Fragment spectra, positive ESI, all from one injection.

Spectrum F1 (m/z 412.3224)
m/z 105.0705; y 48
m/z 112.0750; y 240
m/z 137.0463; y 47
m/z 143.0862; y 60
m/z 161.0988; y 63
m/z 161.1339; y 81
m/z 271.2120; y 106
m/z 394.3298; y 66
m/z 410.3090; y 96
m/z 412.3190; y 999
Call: Ion formula probably C27H42NO2+. RT 235 s.

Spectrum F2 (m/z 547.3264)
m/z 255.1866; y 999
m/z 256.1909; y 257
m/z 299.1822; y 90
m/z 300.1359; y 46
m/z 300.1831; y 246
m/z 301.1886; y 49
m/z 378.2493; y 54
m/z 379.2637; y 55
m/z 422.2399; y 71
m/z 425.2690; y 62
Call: Ion formula probably C32H43N4O4+. A better scan would help confirm this. RT 236 s.
Fragment ions: 379.2637 C26H35O2+; 300.1831 C18H24N2O2+•; 255.1866 C17H23N2+

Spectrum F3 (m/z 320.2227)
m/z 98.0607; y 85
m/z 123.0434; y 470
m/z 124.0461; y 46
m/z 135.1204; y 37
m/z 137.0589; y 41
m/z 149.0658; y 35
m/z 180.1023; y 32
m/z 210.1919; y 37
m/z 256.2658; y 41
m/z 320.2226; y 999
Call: Ion formula probably C19H30NO3+. RT 293 s.
Fragment ions: 320.2226 C19H30NO3+ precursor; 180.1023 C10H14NO2+; 123.0434 C7H7O2+; 98.0607 C5H8NO+

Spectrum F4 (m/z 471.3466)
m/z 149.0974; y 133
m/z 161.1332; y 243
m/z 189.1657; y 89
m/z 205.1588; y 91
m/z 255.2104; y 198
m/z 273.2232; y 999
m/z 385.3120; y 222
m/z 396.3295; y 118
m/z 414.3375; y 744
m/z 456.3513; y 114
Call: C30H47O4+; most likely C30H46O4 as [M+H]+. No structure assigned. Likely class: Prenol lipids. RT 271 s.
Structure candidates, most likely first: Gypsogenin, CC1(C)CCC2(C(=O)O)CCC3(C)C(=CCC4C5(C)CCC(O)C(C)(C=O)C5CCC43C)C2C1 as [M+H]+, p=0.12; Lantic acid, CC1CCC2(C(=O)O)CCC3(C)C(=CCC4C56CCC(O)(OC5)C(C)(C)C6CCC43C)C2C1C as [M+H]+, p=0.11; euscaphic acid, CC1CCC2(C(=O)O)CCC3(C)C(=CCC4C5(C)CC(O)C(O)C(C)(C)C5CCC43C)C2C1(C)O as [M+H-H2O]+, p=0.08; Lantanolic acid, CC1(C)CCC2(C(=O)O)CCC3(C)C(=CCC4C56CCC(O)(OC5)C(C)(C)C6CCC43C)C2C1 as [M+H]+, p=0.05; not listed, p=0.64
Fragment ions: 385.3120 C26H41O2+ loss of C4H6O2; 273.2232 C19H29O+; 255.2104 C19H27+; 205.1588 C14H21O+; 161.1332 C12H17+

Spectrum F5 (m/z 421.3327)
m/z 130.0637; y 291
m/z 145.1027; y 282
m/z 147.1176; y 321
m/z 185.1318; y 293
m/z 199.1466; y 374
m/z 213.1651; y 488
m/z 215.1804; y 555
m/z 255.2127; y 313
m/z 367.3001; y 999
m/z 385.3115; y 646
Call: The ion is C26H45O4+. RT 275 s.

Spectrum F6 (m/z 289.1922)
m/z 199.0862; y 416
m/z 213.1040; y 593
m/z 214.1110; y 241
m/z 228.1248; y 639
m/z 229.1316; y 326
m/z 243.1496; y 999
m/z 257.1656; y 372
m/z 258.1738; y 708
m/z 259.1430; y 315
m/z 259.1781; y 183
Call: Ion formula probably C17H25N2O2+. A better scan would help confirm this. RT 268 s.
Fragment ions: 259.1430 C15H19N2O2+ loss of C2H6; 258.1738 C16H22N2O+•; 257.1656 C16H21N2O+ loss of CH4O; 243.1496 C15H19N2O+ loss of C2H6O; 228.1248 C14H16N2O+•; 214.1110 C13H14N2O+•

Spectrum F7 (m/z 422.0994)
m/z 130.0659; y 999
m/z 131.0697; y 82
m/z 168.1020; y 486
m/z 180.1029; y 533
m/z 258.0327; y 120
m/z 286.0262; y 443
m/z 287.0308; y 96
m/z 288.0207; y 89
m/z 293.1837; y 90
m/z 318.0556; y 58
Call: Likely O-Des[2-aminoethyl]-O-carboxymethyl dehydroamlodipine, CCOC(=O)c1c(COCC(=O)O)nc(C)c(C(=O)OC)c1-c1ccccc1Cl (C20H20ClNO7, [M+H]+). RT 270 s.
Structure candidates for C20H20ClNO7 [M+H]+, most likely first: O-Des[2-aminoethyl]-O-carboxymethyl dehydroamlodipine, CCOC(=O)c1c(COCC(=O)O)nc(C)c(C(=O)OC)c1-c1ccccc1Cl, p=0.83; not listed, p=0.17
Fragment ions: 286.0262 C15H9ClNO3+; 258.0327 C14H9ClNO2+; 180.1029 C10H14NO2+; 168.1020 C9H14NO2+; 130.0659 C9H8N+

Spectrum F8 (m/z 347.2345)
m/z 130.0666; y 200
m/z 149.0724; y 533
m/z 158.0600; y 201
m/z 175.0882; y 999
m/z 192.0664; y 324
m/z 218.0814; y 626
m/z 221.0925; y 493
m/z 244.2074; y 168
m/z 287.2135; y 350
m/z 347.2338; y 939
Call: C20H31N2O3+; most likely C20H30N2O3 as [M+H]+. No structure assigned. RT 286 s.
Fragment ions: 347.2338 C20H31N2O3+ precursor; 287.2135 C18H27N2O+ loss of C2H4O2; 244.2074 C17H26N+; 221.0925 C11H13N2O3+; 218.0814 C12H12NO3+; 192.0664 C10H10NO3+; 158.0600 C10H8NO+

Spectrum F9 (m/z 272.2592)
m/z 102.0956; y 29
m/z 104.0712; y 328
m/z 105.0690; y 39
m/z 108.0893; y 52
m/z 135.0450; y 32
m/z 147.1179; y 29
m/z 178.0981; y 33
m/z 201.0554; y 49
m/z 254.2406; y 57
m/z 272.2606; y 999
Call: C16H34NO2+; most likely C16H33NO2 as [M+H]+. No structure assigned. RT 300 s.
Structure candidates, most likely first: 2-(Dodecyldimethylammonio)acetate, CCCCCCCCCCCC[N+](C)(C)CC(=O)[O-] as [M+H]+, p=0.22; Dodecyl methacrylate, C=C(C)C(=O)OCCCCCCCCCCCC as [M+NH4]+, p=0.06; not listed, p=0.72
Fragment ions: 272.2606 C16H34NO2+ precursor; 147.1179 C11H15+; 104.0712 C4H10NO2+

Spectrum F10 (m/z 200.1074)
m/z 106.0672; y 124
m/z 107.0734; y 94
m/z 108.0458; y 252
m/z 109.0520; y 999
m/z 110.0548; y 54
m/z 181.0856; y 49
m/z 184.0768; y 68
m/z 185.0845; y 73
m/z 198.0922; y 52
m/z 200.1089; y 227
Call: C13H14NO+; most likely C13H13NO as [M+H]+. No structure assigned. A better scan would help confirm this. RT 274 s.
Fragment ions: 200.1089 C13H14NO+ precursor; 184.0768 C12H10NO+ loss of CH4; 109.0520 C6H7NO+•

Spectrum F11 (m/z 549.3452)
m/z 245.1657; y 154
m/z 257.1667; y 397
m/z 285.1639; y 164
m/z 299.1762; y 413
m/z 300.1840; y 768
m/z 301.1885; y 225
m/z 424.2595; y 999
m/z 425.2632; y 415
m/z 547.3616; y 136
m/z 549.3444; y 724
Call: Ion formula probably C32H45N4O4+. RT 272 s.
Fragment ions: 549.3444 C32H45N4O4+ precursor; 424.2595 C25H34N3O3+; 300.1840 C18H24N2O2+•; 299.1762 C18H23N2O2+; 285.1639 C22H21+; 257.1667 C16H21N2O+; 245.1657 C15H21N2O+

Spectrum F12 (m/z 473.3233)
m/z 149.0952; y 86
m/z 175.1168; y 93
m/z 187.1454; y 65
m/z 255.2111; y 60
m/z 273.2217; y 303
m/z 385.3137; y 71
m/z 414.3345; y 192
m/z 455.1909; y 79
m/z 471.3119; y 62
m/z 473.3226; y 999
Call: Unknown. RT 263 s.

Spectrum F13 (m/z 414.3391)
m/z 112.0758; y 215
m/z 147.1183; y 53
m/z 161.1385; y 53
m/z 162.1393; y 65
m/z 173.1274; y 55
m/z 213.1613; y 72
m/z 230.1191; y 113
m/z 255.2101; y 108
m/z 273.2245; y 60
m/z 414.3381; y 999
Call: The ion is C27H44NO2+. A better scan would help confirm this. RT 240 s.

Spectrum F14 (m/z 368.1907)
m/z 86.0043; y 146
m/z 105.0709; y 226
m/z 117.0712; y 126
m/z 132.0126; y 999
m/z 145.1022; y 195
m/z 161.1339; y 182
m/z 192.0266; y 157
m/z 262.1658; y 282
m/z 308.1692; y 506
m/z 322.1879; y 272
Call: The ion is C19H30NO4S+. A better scan would help confirm this. RT 246 s.

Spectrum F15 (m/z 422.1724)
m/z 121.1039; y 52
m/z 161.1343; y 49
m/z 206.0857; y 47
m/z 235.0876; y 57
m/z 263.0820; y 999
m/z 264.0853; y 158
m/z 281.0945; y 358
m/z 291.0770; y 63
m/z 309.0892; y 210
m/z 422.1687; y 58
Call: C23H24N3O5+; most likely C23H23N3O5 as [M+H]+. No structure assigned. RT 300 s.
Structure candidates for C23H23N3O5 [M+H]+, most likely first: CC(C)CC(NC(=O)c1cc2c([nH]c3ccccc32)c(-c2ccc(CO)o2)n1)C(=O)O (in silico), p=0.11; CCC(C)C(NC(=O)c1cc2c([nH]c3ccccc32)c(-c2ccc(CO)o2)n1)C(=O)O (in silico), p=0.08; not listed, p=0.81
Fragment ions: 422.1687 C23H24N3O5+ precursor; 309.0892 C17H13N2O4+; 291.0770 C17H11N2O3+; 263.0820 C16H11N2O2+; 235.0876 C15H11N2O+

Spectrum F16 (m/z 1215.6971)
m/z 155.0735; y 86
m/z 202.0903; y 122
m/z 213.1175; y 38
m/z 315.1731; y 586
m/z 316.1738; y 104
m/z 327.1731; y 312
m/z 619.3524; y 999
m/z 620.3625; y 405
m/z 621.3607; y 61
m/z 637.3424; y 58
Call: Ion formula probably C66H96N8NaO12+. Much of the strong signal is not assigned to this ion. RT 300 s.

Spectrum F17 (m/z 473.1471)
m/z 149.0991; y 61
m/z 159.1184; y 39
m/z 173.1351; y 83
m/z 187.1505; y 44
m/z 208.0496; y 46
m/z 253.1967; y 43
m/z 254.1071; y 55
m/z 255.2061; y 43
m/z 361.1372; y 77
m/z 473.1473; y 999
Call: The ion is C22H27ClN2NaO6+. Another ion of the same compound would help confirm this. RT 301 s.

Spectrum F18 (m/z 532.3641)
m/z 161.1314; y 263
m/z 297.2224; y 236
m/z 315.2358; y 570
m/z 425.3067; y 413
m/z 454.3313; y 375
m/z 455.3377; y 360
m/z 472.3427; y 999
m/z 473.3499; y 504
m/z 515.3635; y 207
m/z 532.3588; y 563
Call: Precursor loses C2H4O2 to 472.3427. RT 258 s.

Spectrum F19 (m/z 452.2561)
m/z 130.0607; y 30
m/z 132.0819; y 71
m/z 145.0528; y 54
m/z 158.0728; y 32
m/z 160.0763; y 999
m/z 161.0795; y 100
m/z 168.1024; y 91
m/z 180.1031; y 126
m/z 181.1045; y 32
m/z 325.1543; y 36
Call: Ion formula probably C26H34N3O4+. RT 280 s.
Fragment ions: 180.1031 C10H14NO2+; 168.1024 C9H14NO2+; 160.0763 C10H10NO+; 132.0819 C9H10N+

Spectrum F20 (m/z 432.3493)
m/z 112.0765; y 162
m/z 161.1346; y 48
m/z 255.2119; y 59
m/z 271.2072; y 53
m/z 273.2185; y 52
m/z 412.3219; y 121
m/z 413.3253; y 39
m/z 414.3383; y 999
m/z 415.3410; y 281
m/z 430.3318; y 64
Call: Tentatively CC1CNC2C(C)C3C(CC4C5CCC6CC(O)CCC6(C)C5CCC43C)OC2(O)C1 or a related isomer (C27H45NO3, [M+H]+). RT 240 s.
Structure candidates for C27H45NO3 [M+H]+, most likely first: CC1CNC2C(C)C3C(CC4C5CCC6CC(O)CCC6(C)C5CCC43C)OC2(O)C1, p=0.24; CC1CNC2(CC1O)OC1CC3C4CCC5CC(O)CCC5(C)C4CCC3(C)C1C2C, p=0.06; Peimine, CC1CCC2N(C1)CC1C3CC4C(CC(O)C5CC(O)CCC54C)C3CCC1C2(C)O, p=0.03; not listed, p=0.67
Fragment ions: 414.3383 C27H44NO2+ loss of H2O; 271.2072 C19H27O+; 255.2119 C19H27+; 112.0765 C6H10NO+

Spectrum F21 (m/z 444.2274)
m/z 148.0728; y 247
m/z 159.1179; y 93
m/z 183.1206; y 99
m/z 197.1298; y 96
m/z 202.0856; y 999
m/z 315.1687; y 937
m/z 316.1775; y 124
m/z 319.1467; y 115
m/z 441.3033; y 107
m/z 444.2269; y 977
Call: Ion formula probably C25H31N3NaO3+. A better scan would help confirm this. RT 272 s.
Fragment ions: 444.2269 C25H31N3NaO3+ precursor; 316.1775 C19H23N3Na+; 315.1687 C16H24N2NaO3+; 202.0856 C12H12NO2+; 159.1179 C12H15+

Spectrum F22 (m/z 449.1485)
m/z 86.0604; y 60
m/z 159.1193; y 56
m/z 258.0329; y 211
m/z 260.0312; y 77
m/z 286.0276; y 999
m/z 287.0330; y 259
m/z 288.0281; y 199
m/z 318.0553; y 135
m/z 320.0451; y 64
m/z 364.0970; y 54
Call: C22H26ClN2O6+; most likely C22H25ClN2O6 as [M+H]+. No structure assigned. RT 261 s.
Structure candidates for C22H25ClN2O6 [M+H]+, most likely first: CCOC(=O)c1c(COCCNC(C)=O)nc(C)c(C(=O)OC)c1-c1ccccc1Cl (in silico), p=0.22; not listed, p=0.78
Fragment ions: 364.0970 C18H19ClNO5+ loss of C4H7NO; 318.0553 C19H11ClN2O+•; 288.0281 C11H11ClNO6+; 286.0276 C15H9ClNO3+; 260.0312 C10H11ClNO5+; 258.0329 C14H9ClNO2+; 86.0604 C4H8NO+

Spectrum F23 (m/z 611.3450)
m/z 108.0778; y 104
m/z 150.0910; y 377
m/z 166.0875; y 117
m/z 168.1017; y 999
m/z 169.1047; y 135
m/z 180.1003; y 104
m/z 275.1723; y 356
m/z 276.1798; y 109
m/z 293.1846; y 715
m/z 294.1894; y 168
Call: C33H47N4O7+; most likely C33H46N4O7 as [M+H]+. No structure assigned. RT 237 s.
Fragment ions: 275.1723 C11H23N4O4+; 168.1017 C9H14NO2+; 166.0875 C9H12NO2+; 150.0910 C9H12NO+

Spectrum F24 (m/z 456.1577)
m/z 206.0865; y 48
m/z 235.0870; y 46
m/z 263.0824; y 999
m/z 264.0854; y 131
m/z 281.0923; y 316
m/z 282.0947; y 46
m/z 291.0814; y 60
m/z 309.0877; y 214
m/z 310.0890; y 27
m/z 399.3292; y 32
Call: C26H22N3O5+; most likely C26H21N3O5 as [M+H]+. No structure assigned. RT 293 s.
Structure candidates for C26H21N3O5 [M+H]+, most likely first: O=C(NC(Cc1ccccc1)C(=O)O)c1cc2c([nH]c3ccccc32)c(-c2ccc(CO)o2)n1 (in silico), p=0.21; not listed, p=0.79
Fragment ions: 309.0877 C17H13N2O4+; 281.0923 C16H13N2O3+; 263.0824 C16H11N2O2+; 235.0870 C15H11N2O+

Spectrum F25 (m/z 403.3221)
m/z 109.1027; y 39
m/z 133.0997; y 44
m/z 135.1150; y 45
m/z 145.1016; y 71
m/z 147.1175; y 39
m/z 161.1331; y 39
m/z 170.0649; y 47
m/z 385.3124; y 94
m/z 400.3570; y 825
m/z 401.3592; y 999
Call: The ion is C26H43O3+. A better scan would help confirm this. Much of the strong signal is not assigned to this ion. RT 274 s.

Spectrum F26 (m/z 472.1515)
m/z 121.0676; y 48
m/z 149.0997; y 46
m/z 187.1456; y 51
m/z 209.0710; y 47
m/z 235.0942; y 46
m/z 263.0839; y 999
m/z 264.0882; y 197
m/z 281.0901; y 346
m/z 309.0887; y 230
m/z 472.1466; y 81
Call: C26H22N3O6+; most likely C26H21N3O6 as [M+H]+. No structure assigned. RT 238 s.

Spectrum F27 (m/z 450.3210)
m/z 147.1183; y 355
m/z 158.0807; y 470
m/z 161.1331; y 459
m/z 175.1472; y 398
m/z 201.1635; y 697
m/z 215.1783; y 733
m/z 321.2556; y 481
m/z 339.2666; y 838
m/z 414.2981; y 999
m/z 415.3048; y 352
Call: Ion formula probably C26H44NO5+. A better scan would help confirm this. RT 292 s.

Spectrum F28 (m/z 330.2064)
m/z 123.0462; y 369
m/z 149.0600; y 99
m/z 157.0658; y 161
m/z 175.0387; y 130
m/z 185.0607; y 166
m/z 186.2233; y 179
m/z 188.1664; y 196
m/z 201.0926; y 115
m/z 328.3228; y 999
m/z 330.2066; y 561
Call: Ion formula probably C20H28NO3+. A better scan would help confirm this. RT 303 s.

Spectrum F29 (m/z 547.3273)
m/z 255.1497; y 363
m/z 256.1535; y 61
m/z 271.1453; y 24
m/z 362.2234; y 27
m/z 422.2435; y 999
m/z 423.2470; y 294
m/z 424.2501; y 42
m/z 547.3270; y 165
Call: C32H43N4O4+; most likely C32H42N4O4 as [M+H]+. No structure assigned. RT 276 s.
Fragment ions: 547.3270 C32H43N4O4+ precursor; 422.2435 C25H32N3O3+; 255.1497 C16H19N2O+

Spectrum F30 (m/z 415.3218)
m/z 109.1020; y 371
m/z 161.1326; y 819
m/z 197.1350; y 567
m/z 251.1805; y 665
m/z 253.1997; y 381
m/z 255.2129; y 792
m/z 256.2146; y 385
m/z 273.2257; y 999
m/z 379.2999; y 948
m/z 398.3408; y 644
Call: The ion is C27H43O3+. RT 265 s.

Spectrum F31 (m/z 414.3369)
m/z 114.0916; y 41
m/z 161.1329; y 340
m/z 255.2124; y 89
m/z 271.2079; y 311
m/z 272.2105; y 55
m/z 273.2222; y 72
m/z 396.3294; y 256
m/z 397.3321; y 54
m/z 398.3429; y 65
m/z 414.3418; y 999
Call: Fragments with one fitting formula: 161.1329 C12H17+, 114.0916 C6H12NO+. RT 283 s.

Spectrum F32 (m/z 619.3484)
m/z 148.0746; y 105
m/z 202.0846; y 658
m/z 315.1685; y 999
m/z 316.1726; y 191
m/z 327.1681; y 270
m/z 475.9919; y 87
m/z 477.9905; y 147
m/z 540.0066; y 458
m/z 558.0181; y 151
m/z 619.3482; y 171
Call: Likely Stercobilinogen, CCC1C(=O)NC(Cc2[nH]c(Cc3[nH]c(CC4NC(=O)C(C)C4CC)c(C)c3CCC(=O)O)c(CCC(=O)O)c2C)C1C (C33H48N4O6, [M+Na]+). RT 299 s.
Structure candidates for C33H48N4O6 [M+Na]+, most likely first: Stercobilinogen, CCC1C(=O)NC(Cc2[nH]c(Cc3[nH]c(CC4NC(=O)C(C)C4CC)c(C)c3CCC(=O)O)c(CCC(=O)O)c2C)C1C, p=0.71; not listed, p=0.29
Fragment ions: 619.3482 C33H48N4NaO6+ precursor; 202.0846 C10H13NNaO2+; 148.0746 C7H8N4+•

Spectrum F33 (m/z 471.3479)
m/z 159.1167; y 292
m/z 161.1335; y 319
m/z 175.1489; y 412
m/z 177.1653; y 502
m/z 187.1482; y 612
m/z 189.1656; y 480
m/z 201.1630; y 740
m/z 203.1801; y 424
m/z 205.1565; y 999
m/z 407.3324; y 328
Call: The ion is C30H47O4+. A better scan would help confirm this. RT 304 s.

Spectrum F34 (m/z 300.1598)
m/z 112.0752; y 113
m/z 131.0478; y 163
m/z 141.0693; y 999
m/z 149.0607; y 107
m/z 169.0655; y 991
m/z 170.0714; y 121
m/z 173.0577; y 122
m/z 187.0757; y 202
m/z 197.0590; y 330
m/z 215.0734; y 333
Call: Tentatively O=C(C=CC=CC=Cc1ccc(O)c(O)c1)N1CCCCC1 (C18H21NO3, [M+H]+). RT 269 s.
Structure candidates for C18H21NO3 [M+H]+, most likely first: O=C(C=CC=CC=Cc1ccc(O)c(O)c1)N1CCCCC1, p=0.56; not listed, p=0.44
Fragment ions: 197.0590 C13H9O2+; 187.0757 C12H11O2+; 169.0655 C12H9O+; 149.0607 C9H9O2+; 141.0693 C11H9+; 112.0752 C6H10NO+

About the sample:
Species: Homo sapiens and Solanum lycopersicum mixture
Instrument: maXis
Serum percent: 0
Material: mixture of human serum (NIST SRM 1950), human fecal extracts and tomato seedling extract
Extract: 70/30 methanol/water, SPE Oasis HLB
Dataset: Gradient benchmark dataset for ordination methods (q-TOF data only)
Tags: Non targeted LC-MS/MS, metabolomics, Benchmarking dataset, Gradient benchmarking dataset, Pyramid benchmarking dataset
